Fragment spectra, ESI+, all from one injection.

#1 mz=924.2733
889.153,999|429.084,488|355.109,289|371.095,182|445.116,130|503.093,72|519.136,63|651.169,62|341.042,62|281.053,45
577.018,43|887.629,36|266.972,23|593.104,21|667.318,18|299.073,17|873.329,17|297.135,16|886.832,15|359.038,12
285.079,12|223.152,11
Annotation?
Likely siloxane background ion. A better scan would help confirm this. It comes off at 17.3 min.

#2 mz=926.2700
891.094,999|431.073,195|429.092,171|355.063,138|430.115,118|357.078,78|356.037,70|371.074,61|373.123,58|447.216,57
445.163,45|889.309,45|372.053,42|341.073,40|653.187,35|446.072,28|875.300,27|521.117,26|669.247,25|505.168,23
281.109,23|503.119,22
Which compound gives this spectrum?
Likely siloxane background ion. A better scan would help confirm this. It comes off at 17.3 min.

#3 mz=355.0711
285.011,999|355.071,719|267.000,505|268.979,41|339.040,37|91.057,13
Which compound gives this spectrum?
Likely siloxane background ion. It comes off at 17.4 min.

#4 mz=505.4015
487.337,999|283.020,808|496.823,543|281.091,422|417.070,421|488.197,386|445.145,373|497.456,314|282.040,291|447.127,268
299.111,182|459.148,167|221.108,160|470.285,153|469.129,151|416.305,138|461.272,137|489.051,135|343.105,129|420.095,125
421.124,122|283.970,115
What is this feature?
Ion formula probably C30H53N2O4+. A better scan would help confirm this. Much of the strong signal is not assigned to this ion. It comes off at 17.5 min.

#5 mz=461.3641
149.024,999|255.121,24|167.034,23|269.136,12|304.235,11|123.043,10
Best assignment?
Ion C29H49O4+, likely [M+H]+ of C29H48O4; structure open. Likely class: Benzene and substituted derivatives. It comes off at 17.6 min.
Possible structures for C29H48O4 [M+H]+ (probability): 1-O-decyl 2-O-undecyl benzene-1,2-dicarboxylate, CCCCCCCCCCCOC(=O)c1ccccc1C(=O)OCCCCCCCCCC: 0.23; 2-henicosoxycarbonylbenzoic acid, CCCCCCCCCCCCCCCCCCCCCOC(=O)c1ccccc1C(=O)O: 0.11; not listed: 0.66
Peaks: 149.024: C8H5O3+

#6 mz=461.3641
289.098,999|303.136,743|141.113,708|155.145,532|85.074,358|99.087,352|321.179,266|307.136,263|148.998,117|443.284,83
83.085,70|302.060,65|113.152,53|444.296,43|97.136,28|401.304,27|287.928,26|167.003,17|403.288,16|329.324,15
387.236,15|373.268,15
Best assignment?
Ion formula probably C29H49O4+. A better scan would help confirm this. Much of the strong signal is not assigned to this ion. It comes off at 17.6 min.

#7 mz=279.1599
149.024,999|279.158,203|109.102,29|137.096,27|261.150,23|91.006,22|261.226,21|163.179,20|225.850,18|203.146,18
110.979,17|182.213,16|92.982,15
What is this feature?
Tentatively Dibutyl phthalate, CCCCOC(=O)c1ccccc1C(=O)OCCCC or a related isomer (C16H22O4, [M+H]+). It comes off at 17.6 min.
Possible structures for C16H22O4 [M+H]+ (probability): Dibutyl phthalate, CCCCOC(=O)c1ccccc1C(=O)OCCCC: 0.51; Diisobutyl phthalate, CC(C)COC(=O)c1ccccc1C(=O)OCC(C)C: 0.07; MEHP, CCCCC(CC)COC(=O)c1ccccc1C(=O)O: 0.05; not listed: 0.37
Peaks: 279.158: C16H23O4+ (precursor); 149.024: C8H5O3+ loss of C8H18O

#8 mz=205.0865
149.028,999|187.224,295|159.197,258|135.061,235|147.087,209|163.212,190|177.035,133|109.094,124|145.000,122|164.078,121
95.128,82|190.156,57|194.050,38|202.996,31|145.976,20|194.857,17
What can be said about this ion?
Ion formula probably C12H13O3+. A better scan would help confirm this. Much of the strong signal is not assigned to this ion. It comes off at 17.7 min.

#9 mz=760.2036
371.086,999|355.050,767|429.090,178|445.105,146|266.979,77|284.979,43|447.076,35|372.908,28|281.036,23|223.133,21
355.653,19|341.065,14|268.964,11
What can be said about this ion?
Likely siloxane background ion. A better scan would help confirm this. It comes off at 17.8 min.

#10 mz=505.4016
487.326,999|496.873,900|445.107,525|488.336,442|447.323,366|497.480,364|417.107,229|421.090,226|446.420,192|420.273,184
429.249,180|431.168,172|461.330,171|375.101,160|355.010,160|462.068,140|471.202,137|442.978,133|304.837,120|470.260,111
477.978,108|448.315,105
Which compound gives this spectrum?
Ion formula probably C30H53N2O4+. A better scan would help confirm this. It comes off at 17.8 min.

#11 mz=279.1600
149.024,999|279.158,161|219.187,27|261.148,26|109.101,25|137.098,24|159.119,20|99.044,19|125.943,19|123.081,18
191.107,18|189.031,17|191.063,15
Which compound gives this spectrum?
Tentatively Dibutyl phthalate, CCCCOC(=O)c1ccccc1C(=O)OCCCC or a related isomer (C16H22O4, [M+H]+). It comes off at 17.8 min.
Possible structures for C16H22O4 [M+H]+ (probability): Dibutyl phthalate, CCCCOC(=O)c1ccccc1C(=O)OCCCC: 0.51; Diisobutyl phthalate, CC(C)COC(=O)c1ccccc1C(=O)OCC(C)C: 0.07; MEHP, CCCCC(CC)COC(=O)c1ccccc1C(=O)O: 0.05; not listed: 0.37
Peaks: 279.158: C16H23O4+ (precursor); 149.024: C8H5O3+ loss of C8H18O

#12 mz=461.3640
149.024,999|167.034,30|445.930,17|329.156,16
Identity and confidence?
Ion C29H49O4+, likely [M+H]+ of C29H48O4; structure open. It comes off at 17.8 min.
Possible structures for C29H48O4 [M+H]+ (probability): 1-O-decyl 2-O-undecyl benzene-1,2-dicarboxylate, CCCCCCCCCCCOC(=O)c1ccccc1C(=O)OCCCCCCCCCC: 0.18; 2-henicosoxycarbonylbenzoic acid, CCCCCCCCCCCCCCCCCCCCCOC(=O)c1ccccc1C(=O)O: 0.13; not listed: 0.69
Peaks: 149.024: C8H5O3+

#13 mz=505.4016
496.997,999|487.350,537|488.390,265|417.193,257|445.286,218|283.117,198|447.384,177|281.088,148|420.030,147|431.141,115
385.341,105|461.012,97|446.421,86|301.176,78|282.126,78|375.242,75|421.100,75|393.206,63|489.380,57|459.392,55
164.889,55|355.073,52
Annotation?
Ion formula probably C30H53N2O4+. A better scan would help confirm this. Much of the strong signal is not assigned to this ion. It comes off at 18.0 min.

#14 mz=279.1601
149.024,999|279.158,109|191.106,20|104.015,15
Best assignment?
Ion C16H23O4+, likely [M+H]+ of C16H22O4; structure open. It comes off at 18.0 min.
Possible structures for C16H22O4 [M+H]+ (probability): Diisobutyl phthalate, CC(C)COC(=O)c1ccccc1C(=O)OCC(C)C: 0.26; Octyl hydrogen phthalate, CCCCCCCCOC(=O)c1ccccc1C(=O)O: 0.05; Dibutyl phthalate, CCCCOC(=O)c1ccccc1C(=O)OCCCC: 0.04; not listed: 0.65
Peaks: 279.158: C16H23O4+ (precursor); 149.024: C8H5O3+ loss of C8H18O

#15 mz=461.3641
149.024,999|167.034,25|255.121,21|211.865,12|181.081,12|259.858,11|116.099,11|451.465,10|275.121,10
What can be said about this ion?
Ion C29H49O4+, likely [M+H]+ of C29H48O4; structure open. It comes off at 18.1 min.
Possible structures for C29H48O4 [M+H]+ (probability): 1-O-decyl 2-O-undecyl benzene-1,2-dicarboxylate, CCCCCCCCCCCOC(=O)c1ccccc1C(=O)OCCCCCCCCCC: 0.23; 2-henicosoxycarbonylbenzoic acid, CCCCCCCCCCCCCCCCCCCCCOC(=O)c1ccccc1C(=O)O: 0.11; not listed: 0.66
Peaks: 149.024: C8H5O3+

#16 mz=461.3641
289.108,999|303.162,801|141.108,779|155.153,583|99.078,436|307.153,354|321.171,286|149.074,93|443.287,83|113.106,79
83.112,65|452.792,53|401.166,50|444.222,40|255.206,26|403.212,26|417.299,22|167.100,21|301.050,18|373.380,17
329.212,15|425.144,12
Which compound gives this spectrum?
The ion is C29H49O4+. A better scan would help confirm this. Much of the strong signal is not assigned to this ion. It comes off at 18.1 min.

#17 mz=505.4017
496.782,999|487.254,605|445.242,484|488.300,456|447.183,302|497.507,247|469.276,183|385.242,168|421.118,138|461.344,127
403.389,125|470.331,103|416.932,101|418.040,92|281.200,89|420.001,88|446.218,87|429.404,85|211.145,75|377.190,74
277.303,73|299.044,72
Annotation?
Ion formula probably C30H53N2O4+. A better scan would help confirm this. It comes off at 18.2 min.

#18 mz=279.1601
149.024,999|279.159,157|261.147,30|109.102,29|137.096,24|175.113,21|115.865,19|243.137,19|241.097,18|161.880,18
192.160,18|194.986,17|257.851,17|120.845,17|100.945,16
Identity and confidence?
Tentatively Dibutyl phthalate, CCCCOC(=O)c1ccccc1C(=O)OCCCC or a related isomer (C16H22O4, [M+H]+). Likely class: Benzene and substituted derivatives. It comes off at 18.2 min.
Possible structures for C16H22O4 [M+H]+ (probability): Dibutyl phthalate, CCCCOC(=O)c1ccccc1C(=O)OCCCC: 0.51; Diisobutyl phthalate, CC(C)COC(=O)c1ccccc1C(=O)OCC(C)C: 0.07; MEHP, CCCCC(CC)COC(=O)c1ccccc1C(=O)O: 0.05; not listed: 0.37
Peaks: 279.159: C16H23O4+ (precursor); 149.024: C8H5O3+ loss of C8H18O

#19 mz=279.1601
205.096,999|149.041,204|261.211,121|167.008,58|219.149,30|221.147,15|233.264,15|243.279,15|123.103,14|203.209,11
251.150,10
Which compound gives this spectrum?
The ion is C16H23O4+. A better scan would help confirm this. Much of the strong signal is not assigned to this ion. It comes off at 18.2 min.

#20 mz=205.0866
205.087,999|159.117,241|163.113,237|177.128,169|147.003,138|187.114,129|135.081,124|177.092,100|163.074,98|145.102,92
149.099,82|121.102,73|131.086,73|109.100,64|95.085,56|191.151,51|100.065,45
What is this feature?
Ion formula probably C12H13O3+. A better scan would help confirm this. It comes off at 18.2 min.

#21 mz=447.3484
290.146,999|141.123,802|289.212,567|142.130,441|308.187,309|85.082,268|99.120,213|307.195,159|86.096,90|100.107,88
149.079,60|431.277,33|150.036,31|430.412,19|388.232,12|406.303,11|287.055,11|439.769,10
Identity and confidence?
Ion formula probably C28H47O4+. A better scan would help confirm this. Much of the strong signal is not assigned to this ion. It comes off at 18.4 min.

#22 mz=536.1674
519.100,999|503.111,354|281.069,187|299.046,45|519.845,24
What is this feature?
Likely siloxane background ion. A better scan would help confirm this. It comes off at 18.4 min.

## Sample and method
MS platform: LTQ Velos ETD
Run type: blank
Method: LC-MS/MS lipidomics, positive mode
Data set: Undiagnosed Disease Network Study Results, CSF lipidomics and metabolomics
